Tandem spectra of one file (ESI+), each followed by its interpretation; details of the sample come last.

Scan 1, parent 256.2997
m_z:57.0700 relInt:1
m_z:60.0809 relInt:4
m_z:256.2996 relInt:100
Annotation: [M]+ of C17H38N; probably Trimethyltetradecylammonium, CCCCCCCCCCCCCC[N+](C)(C)C or a near isomer. Likely class: Organonitrogen compounds. Confidence 0.82.
Chance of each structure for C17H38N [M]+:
Trimethyltetradecylammonium, CCCCCCCCCCCCCC[N+](C)(C)C (82%)
something else (18%)
Peaks:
57.0700 = C4H9+
60.0809 = C3H10N+
256.2996 = C17H38N+ (precursor)

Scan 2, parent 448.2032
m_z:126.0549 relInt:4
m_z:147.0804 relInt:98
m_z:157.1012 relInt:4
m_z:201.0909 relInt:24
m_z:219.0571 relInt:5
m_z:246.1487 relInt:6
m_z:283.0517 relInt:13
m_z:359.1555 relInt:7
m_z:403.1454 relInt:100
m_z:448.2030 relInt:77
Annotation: Precursor loses C2H7N to 403.1454. Ranked ion formulas (unconfirmed): C28H31ClNO2+, score 0.25; C27H31NO3P+, score 0.17.

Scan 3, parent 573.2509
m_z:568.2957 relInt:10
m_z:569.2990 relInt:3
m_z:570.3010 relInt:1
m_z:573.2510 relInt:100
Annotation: Ion formula C25H42NaO13+; adduct and structure open. This scan alone may not settle the call.

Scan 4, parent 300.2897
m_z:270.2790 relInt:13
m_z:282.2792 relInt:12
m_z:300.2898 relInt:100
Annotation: Likely formula C18H37NO2 ([M+H]+, ion C18H38NO2+). This scan alone may not settle the call. Confidence 0.84.
Peaks:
270.2790 = C17H36NO+
282.2792 = C18H36NO+
300.2898 = C18H38NO2+ (precursor)

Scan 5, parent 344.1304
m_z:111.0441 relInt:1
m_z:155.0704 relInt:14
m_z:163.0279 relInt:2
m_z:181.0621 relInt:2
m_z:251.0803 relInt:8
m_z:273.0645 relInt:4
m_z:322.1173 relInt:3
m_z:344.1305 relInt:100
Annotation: Low-mass fragments fit 155.0704 C8H11O3+, 111.0441 C6H7O2+.

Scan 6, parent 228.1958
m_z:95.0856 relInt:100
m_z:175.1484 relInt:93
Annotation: Ion formula C13H26NO2+; adduct and structure open. This scan alone may not settle the call. Confidence 0.98.
Peaks:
95.0856 = C7H11+
175.1484 = C13H19+

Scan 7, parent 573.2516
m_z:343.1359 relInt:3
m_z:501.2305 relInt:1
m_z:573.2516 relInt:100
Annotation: Likely formula C25H42O13 ([M+Na]+, ion C25H42NaO13+). Confidence 0.92.
Peaks:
343.1359 = C14H24NaO8+
501.2305 = C22H38NaO11+
573.2516 = C25H42NaO13+ (precursor)

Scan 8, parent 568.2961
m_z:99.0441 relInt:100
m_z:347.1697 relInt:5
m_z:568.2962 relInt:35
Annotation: Likely formula C25H42O13 ([M+NH4]+, ion C25H46NO13+). Confidence 0.86.
Peaks:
99.0441 = C5H7O2+
347.1697 = C16H27O8+
568.2962 = C25H46NO13+ (precursor)

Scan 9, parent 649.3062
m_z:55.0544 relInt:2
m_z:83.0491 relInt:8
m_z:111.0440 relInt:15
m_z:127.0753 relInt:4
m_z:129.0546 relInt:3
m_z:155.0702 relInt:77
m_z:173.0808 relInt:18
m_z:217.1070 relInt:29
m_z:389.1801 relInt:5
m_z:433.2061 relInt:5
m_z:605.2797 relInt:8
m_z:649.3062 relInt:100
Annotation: Best ion formula, uncertain: C30H49O15+. Confidence 0.66.
Chance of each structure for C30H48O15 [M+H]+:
O=C1CCCCC(=O)OCCOCCOC(=O)CCCCC(=O)OCCOCCOC(=O)CCCCC(=O)OCCOCCO1 (in silico) (22%)
something else (78%)
Peaks:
83.0491 = C5H7O+
111.0440 = C6H7O2+
127.0753 = C7H11O2+
155.0702 = C8H11O3+
173.0808 = C8H13O4+
217.1070 = C10H17O5+
389.1801 = C18H29O9+
433.2061 = C20H33O10+
605.2797 = C28H45O14+
649.3062 = C30H49O15+ (precursor)

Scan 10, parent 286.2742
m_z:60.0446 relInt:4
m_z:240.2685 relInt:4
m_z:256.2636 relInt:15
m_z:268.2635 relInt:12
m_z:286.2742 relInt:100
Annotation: Likely formula C17H35NO2 ([M+H]+, ion C17H36NO2+). Confidence 0.72.
Chance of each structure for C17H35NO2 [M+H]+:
3-dehydro-15-methylhexadecasphinganine, CC(C)CCCCCCCCCCCC(=O)C(N)CO (14%)
2-amino-1-hydroxyheptadecan-3-one, CCCCCCCCCCCCCCC(=O)C(N)CO (4%)
something else (82%)
Peaks:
60.0446 = C2H6NO+
240.2685 = C16H34N+
256.2636 = C16H34NO+
268.2635 = C17H34NO+
286.2742 = C17H36NO2+ (precursor)

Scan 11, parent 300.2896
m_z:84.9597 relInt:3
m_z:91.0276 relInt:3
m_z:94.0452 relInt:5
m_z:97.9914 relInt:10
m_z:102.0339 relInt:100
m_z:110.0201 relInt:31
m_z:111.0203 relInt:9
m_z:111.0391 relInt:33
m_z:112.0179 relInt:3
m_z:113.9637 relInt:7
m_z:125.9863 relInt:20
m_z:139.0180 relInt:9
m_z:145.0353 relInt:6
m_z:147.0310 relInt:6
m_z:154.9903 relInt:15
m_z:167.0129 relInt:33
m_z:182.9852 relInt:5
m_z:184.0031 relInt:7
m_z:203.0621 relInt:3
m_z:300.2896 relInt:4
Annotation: Best ion formula, uncertain: C18H38NO2+. Some main peaks are unassigned, so the spectrum may be mixed.

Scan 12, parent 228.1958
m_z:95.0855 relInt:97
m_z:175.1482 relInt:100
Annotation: Ion formula C13H26NO2+; adduct and structure open. This scan alone may not settle the call. Confidence 0.98.
Peaks:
95.0855 = C7H11+
175.1482 = C13H19+

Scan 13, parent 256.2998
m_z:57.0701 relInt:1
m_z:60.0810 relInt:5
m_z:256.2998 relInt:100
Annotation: [M]+ of C17H38N; probably Trimethyltetradecylammonium, CCCCCCCCCCCCCC[N+](C)(C)C or a near isomer. Likely class: Organonitrogen compounds. Confidence 0.82.
Chance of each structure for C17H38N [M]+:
Trimethyltetradecylammonium, CCCCCCCCCCCCCC[N+](C)(C)C (82%)
something else (18%)
Peaks:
57.0701 = C4H9+
60.0810 = C3H10N+
256.2998 = C17H38N+ (precursor)

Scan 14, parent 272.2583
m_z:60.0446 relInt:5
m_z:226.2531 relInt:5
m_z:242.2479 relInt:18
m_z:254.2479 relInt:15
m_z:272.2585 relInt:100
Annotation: Likely formula C16H33NO2 ([M+H]+, ion C16H34NO2+). Confidence 0.90.
Peaks:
60.0446 = C2H6NO+
226.2531 = C15H32N+
242.2479 = C15H32NO+
254.2479 = C16H32NO+
272.2585 = C16H34NO2+ (precursor)

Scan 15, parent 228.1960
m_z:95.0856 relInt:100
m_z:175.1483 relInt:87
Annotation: Ion formula C13H26NO2+; adduct and structure open. This scan alone may not settle the call. Confidence 0.98.
Peaks:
95.0856 = C7H11+
175.1483 = C13H19+
